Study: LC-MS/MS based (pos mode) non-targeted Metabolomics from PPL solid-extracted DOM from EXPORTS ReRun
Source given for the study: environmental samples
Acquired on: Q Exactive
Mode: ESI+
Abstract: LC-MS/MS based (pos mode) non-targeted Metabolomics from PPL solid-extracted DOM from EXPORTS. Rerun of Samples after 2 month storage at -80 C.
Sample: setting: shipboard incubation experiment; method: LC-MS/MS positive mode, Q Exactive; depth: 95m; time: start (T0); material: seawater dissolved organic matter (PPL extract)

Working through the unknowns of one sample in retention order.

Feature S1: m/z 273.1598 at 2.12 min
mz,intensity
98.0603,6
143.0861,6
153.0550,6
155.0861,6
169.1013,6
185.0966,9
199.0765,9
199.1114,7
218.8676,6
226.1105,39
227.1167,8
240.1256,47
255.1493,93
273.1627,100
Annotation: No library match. Candidate ion formulas, none certain: C16H21N2O2+ (59% of fragment height). If right, neutral C16H20N2O2, [M+H]+. Assuming C16H21N2O2+: assigned ions: 255.1493 C16H19N2O+, 199.1114 C14H15O+, 199.0765 C13H11O2+, 185.0966 C13H13O+, 169.1013 C13H13+, 155.0861 C12H11+, 143.0861 C11H11+, 98.0603 C5H8NO+. Losses from the precursor: H2O to 255.1493.

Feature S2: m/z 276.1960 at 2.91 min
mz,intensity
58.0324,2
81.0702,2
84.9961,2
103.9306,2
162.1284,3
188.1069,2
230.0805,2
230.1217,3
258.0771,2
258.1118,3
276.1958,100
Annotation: Likely formula C17H25NO2 ([M+H]+, ion C17H26NO2+).

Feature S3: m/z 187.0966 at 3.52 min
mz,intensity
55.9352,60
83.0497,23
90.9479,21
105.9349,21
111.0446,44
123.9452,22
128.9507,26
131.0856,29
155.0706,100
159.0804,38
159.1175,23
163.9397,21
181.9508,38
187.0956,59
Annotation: Ion formula C9H15O4+; adduct and structure open. Some main peaks are unassigned, so the spectrum may be mixed.

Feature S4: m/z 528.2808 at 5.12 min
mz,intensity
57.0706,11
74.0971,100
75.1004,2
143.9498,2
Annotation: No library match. Candidate ion formulas, none certain: C26H42NO10+ (50% of fragment height). By mass alone: 74.0971 C4H12N+.

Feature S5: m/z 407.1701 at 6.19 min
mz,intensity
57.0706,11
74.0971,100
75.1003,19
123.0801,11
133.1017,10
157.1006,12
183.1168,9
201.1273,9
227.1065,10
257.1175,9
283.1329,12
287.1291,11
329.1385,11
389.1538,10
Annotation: Tentative composition C21H27O8+. Some main peaks are unassigned, so the spectrum may be mixed.

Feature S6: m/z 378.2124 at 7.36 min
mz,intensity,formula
55.0551,9,C4H7+
57.0705,15,C4H9+
74.0971,100,
101.0608,10,C5H9O2+
111.0446,33,C6H7O2+
115.0756,16,C6H11O2+
129.0547,11,C6H9O3+
143.0703,33,C7H11O3+
161.0806,25,C7H13O4+
201.1115,16,
215.1274,24,C11H19O4+
218.9762,10,
219.0032,23,
303.3347,8,
Annotation: Tentative composition C17H32NO8+. Confidence 0.83.

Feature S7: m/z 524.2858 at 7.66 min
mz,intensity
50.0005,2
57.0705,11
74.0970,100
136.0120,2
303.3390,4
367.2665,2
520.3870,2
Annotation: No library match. No formula scored well. By mass alone: 74.0970 C4H12N+, 57.0705 C4H9+.

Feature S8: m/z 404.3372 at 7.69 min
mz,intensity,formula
56.0502,6,C3H6N+
57.0706,10,C4H9+
74.0971,100,C4H12N+
75.1002,6,
87.9806,4,
104.0711,34,C4H10NO2+
122.0814,8,C4H12NO3+
217.8792,29,
275.1358,5,
303.3127,4,
303.3467,4,
315.8103,4,
Annotation: Tentative composition C22H46NO5+. Confidence 0.83.

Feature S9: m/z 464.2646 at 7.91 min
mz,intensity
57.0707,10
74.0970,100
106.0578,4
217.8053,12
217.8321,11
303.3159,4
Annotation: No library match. Candidate ion formulas, none certain: C25H38NO7+ (42% of fragment height). By mass alone: 74.0970 C4H12N+.

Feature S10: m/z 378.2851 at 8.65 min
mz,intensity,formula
57.0705,12,C4H9+
74.0970,100,C4H12N+
140.0373,14,
165.0171,3,
195.0127,4,
268.8051,4,
Annotation: Tentative composition C19H40NO6+. Confidence 0.80.

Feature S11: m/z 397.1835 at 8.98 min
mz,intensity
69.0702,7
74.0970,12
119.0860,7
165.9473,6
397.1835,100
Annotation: Ion formula C18H30NaO8+; adduct and structure open. This ion alone may not settle the call.

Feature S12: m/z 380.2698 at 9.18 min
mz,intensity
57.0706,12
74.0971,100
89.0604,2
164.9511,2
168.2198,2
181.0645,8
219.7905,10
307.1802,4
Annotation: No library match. Candidate ion formulas, none certain: C24H34N3O+ (37% of fragment height). By mass alone: 74.0971 C4H12N+.

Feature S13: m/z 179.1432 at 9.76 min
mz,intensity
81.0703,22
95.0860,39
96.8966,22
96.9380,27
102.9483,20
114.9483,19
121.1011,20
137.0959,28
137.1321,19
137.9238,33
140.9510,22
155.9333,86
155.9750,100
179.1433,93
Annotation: Ion formula C12H19O+; adduct and structure open. This ion alone may not settle the call.

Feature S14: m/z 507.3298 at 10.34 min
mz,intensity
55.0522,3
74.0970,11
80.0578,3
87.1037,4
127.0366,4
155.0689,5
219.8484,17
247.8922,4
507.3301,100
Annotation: Ion formula C27H48NaO7+; adduct and structure open. This ion alone may not settle the call.

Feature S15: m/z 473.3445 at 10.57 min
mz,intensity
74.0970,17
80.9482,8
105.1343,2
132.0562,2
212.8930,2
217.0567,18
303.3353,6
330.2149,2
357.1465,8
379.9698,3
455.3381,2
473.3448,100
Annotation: Tentative composition C24H50NaO7+. This ion alone may not settle the call.

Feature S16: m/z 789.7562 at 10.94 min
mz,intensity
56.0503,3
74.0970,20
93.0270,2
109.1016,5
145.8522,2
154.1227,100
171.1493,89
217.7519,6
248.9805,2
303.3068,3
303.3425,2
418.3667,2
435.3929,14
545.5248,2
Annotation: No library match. No formula scored well. By mass alone: 171.1493 C9H19N2O+, 154.1227 C9H16NO+, 74.0970 C4H12N+.

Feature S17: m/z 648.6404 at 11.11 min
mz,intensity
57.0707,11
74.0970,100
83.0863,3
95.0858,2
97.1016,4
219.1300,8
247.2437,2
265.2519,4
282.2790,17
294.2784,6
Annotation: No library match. Candidate ion formulas, none certain: C41H82N3O2+ (53% of fragment height). Assuming C41H82N3O2+: assigned ions: 282.2790 C18H36NO+, 74.0970 C4H12N+, 57.0707 C4H9+.

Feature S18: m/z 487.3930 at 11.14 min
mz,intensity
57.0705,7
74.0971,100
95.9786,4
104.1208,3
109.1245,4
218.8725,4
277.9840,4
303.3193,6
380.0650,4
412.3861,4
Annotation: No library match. Candidate ion formulas, none certain: C27H55N2O3S+ (50% of fragment height). By mass alone: 74.0971 C4H12N+, 57.0705 C4H9+.

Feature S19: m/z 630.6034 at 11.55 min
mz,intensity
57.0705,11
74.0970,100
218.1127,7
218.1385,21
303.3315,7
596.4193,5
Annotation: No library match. Candidate ion formulas, none certain: C38H80NO5+ (52% of fragment height). Assuming C38H80NO5+: assigned ions: 218.1385 C10H20NO4+, 57.0705 C4H9+.

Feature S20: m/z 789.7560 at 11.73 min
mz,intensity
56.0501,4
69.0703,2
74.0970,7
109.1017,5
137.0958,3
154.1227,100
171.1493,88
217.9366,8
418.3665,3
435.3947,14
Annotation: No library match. No formula scored well. By mass alone: 171.1493 C9H19N2O+, 154.1227 C9H16NO+, 109.1017 C8H13+, 74.0970 C4H12N+.

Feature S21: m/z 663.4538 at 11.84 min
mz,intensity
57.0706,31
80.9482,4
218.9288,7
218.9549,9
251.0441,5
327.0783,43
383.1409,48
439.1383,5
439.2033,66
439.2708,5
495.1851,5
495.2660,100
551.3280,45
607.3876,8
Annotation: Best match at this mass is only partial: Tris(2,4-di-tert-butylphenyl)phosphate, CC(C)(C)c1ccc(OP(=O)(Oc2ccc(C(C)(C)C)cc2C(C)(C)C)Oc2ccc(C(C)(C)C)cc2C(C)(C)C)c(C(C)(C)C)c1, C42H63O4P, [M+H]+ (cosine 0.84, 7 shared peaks). No formula scored well.

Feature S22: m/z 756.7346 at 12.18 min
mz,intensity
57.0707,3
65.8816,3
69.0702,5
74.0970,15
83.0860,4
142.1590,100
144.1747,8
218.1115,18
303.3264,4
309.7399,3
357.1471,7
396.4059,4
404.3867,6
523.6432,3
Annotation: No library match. Candidate ion formulas, none certain: C49H94N3O2+ (53% of fragment height). Assuming C49H94N3O2+: assigned ions: 144.1747 C9H22N+, 142.1590 C9H20N+, 83.0860 C6H11+, 74.0970 C4H12N+, 69.0702 C5H9+.

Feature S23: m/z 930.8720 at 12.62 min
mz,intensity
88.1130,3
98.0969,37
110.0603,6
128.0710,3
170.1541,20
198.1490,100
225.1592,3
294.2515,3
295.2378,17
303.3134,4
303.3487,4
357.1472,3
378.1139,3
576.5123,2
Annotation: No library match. No formula scored well. By mass alone: 170.1541 C10H20NO+, 110.0603 C6H8NO+, 98.0969 C6H12N+.

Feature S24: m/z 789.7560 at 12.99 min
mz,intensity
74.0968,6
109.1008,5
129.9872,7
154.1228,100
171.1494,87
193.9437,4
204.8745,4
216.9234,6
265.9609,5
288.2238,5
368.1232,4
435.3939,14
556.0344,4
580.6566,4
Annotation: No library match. No formula scored well. By mass alone: 171.1494 C9H19N2O+, 154.1228 C9H16NO+, 74.0968 C4H12N+.
